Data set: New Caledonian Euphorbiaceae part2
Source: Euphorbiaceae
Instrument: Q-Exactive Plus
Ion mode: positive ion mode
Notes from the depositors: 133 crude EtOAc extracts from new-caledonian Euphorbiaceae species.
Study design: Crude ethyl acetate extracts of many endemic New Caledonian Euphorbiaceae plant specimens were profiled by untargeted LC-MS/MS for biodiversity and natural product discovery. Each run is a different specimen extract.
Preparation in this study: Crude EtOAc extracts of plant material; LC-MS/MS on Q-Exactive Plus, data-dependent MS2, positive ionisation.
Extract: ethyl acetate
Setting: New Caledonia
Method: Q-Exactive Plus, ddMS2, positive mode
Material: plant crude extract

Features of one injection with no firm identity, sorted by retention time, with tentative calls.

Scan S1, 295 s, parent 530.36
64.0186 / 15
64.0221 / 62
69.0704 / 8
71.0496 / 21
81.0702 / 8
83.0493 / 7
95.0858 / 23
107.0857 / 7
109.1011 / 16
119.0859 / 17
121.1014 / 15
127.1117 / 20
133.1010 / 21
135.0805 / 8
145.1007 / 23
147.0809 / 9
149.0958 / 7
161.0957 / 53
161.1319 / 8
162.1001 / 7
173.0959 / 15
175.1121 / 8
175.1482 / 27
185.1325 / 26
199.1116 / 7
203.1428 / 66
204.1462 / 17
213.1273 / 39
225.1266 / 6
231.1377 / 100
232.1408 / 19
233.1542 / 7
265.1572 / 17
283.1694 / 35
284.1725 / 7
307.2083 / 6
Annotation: By mass alone: 173.0959 C12H13O+, 135.0805 C9H11O+, 133.1010 C10H13+, 127.1117 C8H15O+, 119.0859 C9H11+, 109.1011 C8H13+, 107.0857 C8H11+, 95.0858 C7H11+, 83.0493 C5H7O+, 81.0702 C6H9+, 71.0496 C4H7O+, 69.0704 C5H9+, 64.0186 C4H2N+. No confident formula. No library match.

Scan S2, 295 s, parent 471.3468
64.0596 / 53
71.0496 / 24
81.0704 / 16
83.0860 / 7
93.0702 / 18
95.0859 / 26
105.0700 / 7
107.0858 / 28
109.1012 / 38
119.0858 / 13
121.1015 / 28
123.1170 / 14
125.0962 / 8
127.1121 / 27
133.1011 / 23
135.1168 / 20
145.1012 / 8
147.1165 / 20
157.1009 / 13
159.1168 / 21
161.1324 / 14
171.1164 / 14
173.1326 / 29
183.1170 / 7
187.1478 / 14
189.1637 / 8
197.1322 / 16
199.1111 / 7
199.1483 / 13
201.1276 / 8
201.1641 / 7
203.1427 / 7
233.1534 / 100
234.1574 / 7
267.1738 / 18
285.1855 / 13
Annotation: By mass alone: 173.1326 C13H17+, 161.1324 C12H17+, 159.1168 C12H15+, 145.1012 C11H13+, 135.1168 C10H15+, 133.1011 C10H13+, 127.1121 C8H15O+, 125.0962 C8H13O+, 123.1170 C9H15+, 119.0858 C9H11+, 109.1012 C8H13+, 107.0858 C8H11+, 105.0700 C8H9+, 95.0859 C7H11+, 93.0702 C7H9+, 83.0860 C6H11+, 81.0704 C6H9+, 71.0496 C4H7O+. No confident formula. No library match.

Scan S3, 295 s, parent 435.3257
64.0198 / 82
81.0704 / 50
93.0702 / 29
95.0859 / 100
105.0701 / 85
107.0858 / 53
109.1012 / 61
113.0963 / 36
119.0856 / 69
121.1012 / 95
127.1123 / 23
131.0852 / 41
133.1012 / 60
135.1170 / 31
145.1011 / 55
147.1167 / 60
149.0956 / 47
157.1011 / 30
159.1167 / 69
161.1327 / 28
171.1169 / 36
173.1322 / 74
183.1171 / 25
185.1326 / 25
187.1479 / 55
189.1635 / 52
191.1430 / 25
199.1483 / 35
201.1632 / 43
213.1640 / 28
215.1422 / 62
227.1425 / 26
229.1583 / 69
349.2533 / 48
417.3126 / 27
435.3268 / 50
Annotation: By mass alone: 171.1169 C13H15+, 161.1327 C12H17+, 159.1167 C12H15+, 157.1011 C12H13+, 147.1167 C11H15+, 145.1011 C11H13+, 135.1170 C10H15+, 133.1012 C10H13+, 127.1123 C8H15O+, 119.0856 C9H11+, 113.0963 C7H13O+, 109.1012 C8H13+, 107.0858 C8H11+, 105.0701 C8H9+, 95.0859 C7H11+, 93.0702 C7H9+, 81.0704 C6H9+. No confident formula. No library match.
